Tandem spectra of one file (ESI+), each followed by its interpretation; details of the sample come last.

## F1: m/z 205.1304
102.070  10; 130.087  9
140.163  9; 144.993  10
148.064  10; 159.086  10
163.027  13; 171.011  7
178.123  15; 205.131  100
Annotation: Ion formula probably C10H18N2NaO+. A better scan would help confirm this. It comes off at 3.4 min.

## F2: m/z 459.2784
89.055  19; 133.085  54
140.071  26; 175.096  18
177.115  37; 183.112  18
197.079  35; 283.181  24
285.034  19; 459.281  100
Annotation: Composition C20H43O11+; not identified further. A better scan would help confirm this. Much of the strong signal is not assigned to this ion. It comes off at 2.7 min.

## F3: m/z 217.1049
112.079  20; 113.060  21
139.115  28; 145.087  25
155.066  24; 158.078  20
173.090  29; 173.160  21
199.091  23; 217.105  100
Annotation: Composition C10H17O5+; not identified further. A better scan would help confirm this. It comes off at 2.9 min.

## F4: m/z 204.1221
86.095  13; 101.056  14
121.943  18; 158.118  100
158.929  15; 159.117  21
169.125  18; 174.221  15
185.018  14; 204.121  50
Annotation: Ion formula probably C9H18NO4+. Much of the strong signal is not assigned to this ion. It comes off at 2.7 min.

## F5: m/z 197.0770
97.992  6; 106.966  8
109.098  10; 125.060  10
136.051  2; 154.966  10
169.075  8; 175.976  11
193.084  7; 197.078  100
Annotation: Ion formula probably C8H14NaO4+. This ion alone may not settle the call. It comes off at 2.7 min.

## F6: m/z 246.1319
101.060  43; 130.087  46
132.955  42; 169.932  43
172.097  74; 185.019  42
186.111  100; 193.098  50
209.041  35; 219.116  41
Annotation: Ion formula probably C11H20NO5+. A better scan would help confirm this. It comes off at 2.9 min.

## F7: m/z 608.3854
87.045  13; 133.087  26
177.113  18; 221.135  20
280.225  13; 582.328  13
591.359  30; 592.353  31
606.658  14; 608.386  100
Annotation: Mass differences fit NH3 to 591.359. By mass alone: 87.045 C4H7O2+. It comes off at 3.0 min.

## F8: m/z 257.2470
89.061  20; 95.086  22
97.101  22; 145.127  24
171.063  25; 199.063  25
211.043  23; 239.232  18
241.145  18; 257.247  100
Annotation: Ion formula probably C16H33O2+. It comes off at 3.5 min.

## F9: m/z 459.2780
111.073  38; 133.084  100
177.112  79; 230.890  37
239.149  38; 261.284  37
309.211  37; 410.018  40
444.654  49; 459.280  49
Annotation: Composition C20H43O11+; not identified further. A better scan would help confirm this. Much of the strong signal is not assigned to this ion. It comes off at 2.7 min.

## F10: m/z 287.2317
83.025  3; 113.060  2
127.108  2; 143.092  3
183.809  2; 184.038  2
184.169  100 (C11H22NO+ loss of C4H9NO2); 185.173  16
287.231  24 (precursor)
Annotation: Ion formula probably C15H31N2O3+. A better scan would help confirm this. Estimated probability 0.90. It comes off at 3.3 min.
Chance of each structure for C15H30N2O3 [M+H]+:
  carboxymethyl-dimethyl-[3-(octanoylamino)propyl]azanium, CCCCCCCC(=O)NCCC[N+](C)(C)CC(=O)[O-]: 0.19
  other: 0.81

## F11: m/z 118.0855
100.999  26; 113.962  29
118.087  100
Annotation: Ion formula probably C5H12NO2+. A better scan would help confirm this. It comes off at 3.0 min.

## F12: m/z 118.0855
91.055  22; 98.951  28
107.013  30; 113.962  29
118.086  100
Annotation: Ion formula probably C5H12NO2+. A better scan would help confirm this. It comes off at 3.2 min.

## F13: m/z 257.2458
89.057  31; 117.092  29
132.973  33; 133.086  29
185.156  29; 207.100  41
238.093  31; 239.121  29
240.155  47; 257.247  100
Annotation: Ion formula probably C16H33O2+. A better scan would help confirm this. Much of the strong signal is not assigned to this ion. It comes off at 3.1 min.

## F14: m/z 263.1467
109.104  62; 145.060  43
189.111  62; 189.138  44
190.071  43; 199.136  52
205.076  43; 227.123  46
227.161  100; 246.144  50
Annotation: Composition C12H23O6+; not identified further. A better scan would help confirm this. Much of the strong signal is not assigned to this ion. It comes off at 3.1 min.

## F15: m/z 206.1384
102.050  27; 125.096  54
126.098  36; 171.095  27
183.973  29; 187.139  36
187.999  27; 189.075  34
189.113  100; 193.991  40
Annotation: Ion formula probably C9H20NO4+. Much of the strong signal is not assigned to this ion. It comes off at 3.2 min.

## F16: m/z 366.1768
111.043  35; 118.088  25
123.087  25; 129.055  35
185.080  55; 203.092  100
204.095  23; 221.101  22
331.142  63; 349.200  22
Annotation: Unassigned. It comes off at 3.0 min.

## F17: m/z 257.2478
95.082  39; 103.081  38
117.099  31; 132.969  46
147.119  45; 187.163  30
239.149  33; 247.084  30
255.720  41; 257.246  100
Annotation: Ion formula probably C16H33O2+. A better scan would help confirm this. Much of the strong signal is not assigned to this ion. It comes off at 3.5 min.

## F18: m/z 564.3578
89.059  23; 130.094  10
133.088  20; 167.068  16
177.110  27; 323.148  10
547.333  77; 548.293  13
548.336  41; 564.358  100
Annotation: Ion formula probably C24H54NO13+. It comes off at 2.9 min.

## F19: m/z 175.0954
83.086  36 (C6H11+ loss of C2H4O4); 111.080  32 (C7H11O+ loss of CH2O2 + H2O)
116.004  16; 125.002  17
139.186  24; 157.085  100 (C8H13O3+ loss of H2O)
158.082  16; 162.140  20
163.060  18; 175.096  99 (precursor)
Annotation: C8H15O4+; most likely C8H14O4 as [M+H]+. No structure assigned. Estimated probability 0.71. It comes off at 2.8 min.
Chance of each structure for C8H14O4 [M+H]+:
  Suberic acid, O=C(O)CCCCCCC(=O)O: 0.11
  other: 0.89

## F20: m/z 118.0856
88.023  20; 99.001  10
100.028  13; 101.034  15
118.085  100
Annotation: Ion formula probably C5H12NO2+. A better scan would help confirm this. It comes off at 2.8 min.

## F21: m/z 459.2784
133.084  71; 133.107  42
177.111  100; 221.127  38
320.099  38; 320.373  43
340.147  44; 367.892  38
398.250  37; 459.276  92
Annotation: Composition C20H43O11+; not identified further. A better scan would help confirm this. Much of the strong signal is not assigned to this ion. It comes off at 2.8 min.

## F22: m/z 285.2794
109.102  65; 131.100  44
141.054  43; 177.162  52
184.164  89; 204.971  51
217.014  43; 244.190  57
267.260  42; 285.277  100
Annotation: Ion formula probably C18H37O2+. A better scan would help confirm this. Much of the strong signal is not assigned to this ion. It comes off at 3.3 min.

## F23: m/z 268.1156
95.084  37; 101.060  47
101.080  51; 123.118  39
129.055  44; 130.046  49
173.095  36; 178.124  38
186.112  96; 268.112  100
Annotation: No annotation. It comes off at 3.0 min.

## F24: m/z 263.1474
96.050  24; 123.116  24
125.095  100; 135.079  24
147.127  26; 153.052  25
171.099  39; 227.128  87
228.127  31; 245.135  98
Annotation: Likely the lipid MG 9:1;O2 (C12H22O6, [M+H]+). It comes off at 3.1 min.

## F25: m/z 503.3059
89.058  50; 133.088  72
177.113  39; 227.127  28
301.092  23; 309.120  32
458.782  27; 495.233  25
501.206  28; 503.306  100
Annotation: Composition C22H47O12+; not identified further. A better scan would help confirm this. Much of the strong signal is not assigned to this ion. It comes off at 2.8 min.

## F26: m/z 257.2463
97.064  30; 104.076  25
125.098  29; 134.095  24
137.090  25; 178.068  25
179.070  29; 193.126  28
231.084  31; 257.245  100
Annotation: Ion formula probably C16H33O2+. A better scan would help confirm this. Much of the strong signal is not assigned to this ion. It comes off at 2.9 min.

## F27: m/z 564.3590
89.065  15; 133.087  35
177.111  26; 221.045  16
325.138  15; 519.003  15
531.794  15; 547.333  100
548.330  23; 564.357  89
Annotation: Ion formula probably C24H54NO13+. It comes off at 3.0 min.

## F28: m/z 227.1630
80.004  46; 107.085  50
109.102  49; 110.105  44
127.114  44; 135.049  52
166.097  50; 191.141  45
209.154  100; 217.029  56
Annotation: Composition C13H23O3+; not identified further. A better scan would help confirm this. Much of the strong signal is not assigned to this ion. It comes off at 3.0 min.

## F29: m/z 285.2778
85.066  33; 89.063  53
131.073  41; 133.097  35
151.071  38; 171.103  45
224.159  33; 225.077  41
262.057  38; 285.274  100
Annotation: By mass alone: 85.066 C5H9O+. It comes off at 2.9 min.

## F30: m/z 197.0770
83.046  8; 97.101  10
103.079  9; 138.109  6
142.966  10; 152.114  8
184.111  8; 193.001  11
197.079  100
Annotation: Ion formula probably C8H14NaO4+. This ion alone may not settle the call. It comes off at 3.1 min.

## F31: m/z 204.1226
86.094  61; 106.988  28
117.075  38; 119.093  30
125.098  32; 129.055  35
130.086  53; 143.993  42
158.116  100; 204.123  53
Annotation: Ion formula probably C9H18NO4+. It comes off at 2.8 min.

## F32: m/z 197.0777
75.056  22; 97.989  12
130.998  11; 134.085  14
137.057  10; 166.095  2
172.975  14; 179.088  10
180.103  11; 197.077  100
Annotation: Composition C8H14NaO4+; not identified further. This ion alone may not settle the call. It comes off at 2.8 min.

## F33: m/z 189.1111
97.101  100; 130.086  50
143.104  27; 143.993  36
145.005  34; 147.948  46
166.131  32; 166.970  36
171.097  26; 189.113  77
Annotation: Composition C9H17O4+; not identified further. A better scan would help confirm this. Much of the strong signal is not assigned to this ion. It comes off at 3.3 min.

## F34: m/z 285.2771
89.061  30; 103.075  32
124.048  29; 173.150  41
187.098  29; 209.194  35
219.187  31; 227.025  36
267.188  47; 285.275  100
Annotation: No confident match or formula. It comes off at 2.8 min.

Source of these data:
Species: Homo sapiens
Acquired on: maXis
Material: skin swab, Arm
Method: C18 positive ESI, maXis Q-TOF
Clinical group: healthy
Time: week 0
Treatment: personal products before study
Project: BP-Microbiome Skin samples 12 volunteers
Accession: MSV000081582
